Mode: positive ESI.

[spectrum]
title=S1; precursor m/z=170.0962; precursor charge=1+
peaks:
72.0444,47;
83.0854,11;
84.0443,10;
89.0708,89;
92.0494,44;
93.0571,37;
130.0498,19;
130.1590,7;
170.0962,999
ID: Neutral losses: C6H6 to 92.0494. Composition C12H12N+; not identified further. May be an in-source fragment. RT 9.3 min.

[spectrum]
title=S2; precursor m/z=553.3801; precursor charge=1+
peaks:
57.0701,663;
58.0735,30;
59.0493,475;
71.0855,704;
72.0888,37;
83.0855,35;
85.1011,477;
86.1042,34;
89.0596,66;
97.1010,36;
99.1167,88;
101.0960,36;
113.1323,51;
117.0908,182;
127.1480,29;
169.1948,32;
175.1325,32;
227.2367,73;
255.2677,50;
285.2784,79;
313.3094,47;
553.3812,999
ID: By mass alone: 85.1011 C6H13+, 71.0855 C5H11+, 57.0701 C4H9+. Formula candidates: C35H54O3P+ 0.11. RT 9.3 min.

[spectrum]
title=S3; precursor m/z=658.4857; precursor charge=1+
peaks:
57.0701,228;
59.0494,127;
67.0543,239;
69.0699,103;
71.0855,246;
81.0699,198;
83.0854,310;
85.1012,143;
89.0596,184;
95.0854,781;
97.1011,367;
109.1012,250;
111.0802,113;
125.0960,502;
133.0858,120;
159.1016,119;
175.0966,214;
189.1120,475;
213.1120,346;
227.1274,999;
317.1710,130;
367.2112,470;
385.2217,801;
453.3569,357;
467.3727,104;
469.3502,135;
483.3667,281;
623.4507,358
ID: Best ion formula, uncertain: C36H68NO9+. RT 9.3 min.

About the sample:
Source given for the study: built environment
Instrument: Q Exactive
Method: C18 positive ESI Q Exactive Plus
Setting: office building
Extract: 50% ethanol
Surface location: garbage_can
Material: metal surface swab
Data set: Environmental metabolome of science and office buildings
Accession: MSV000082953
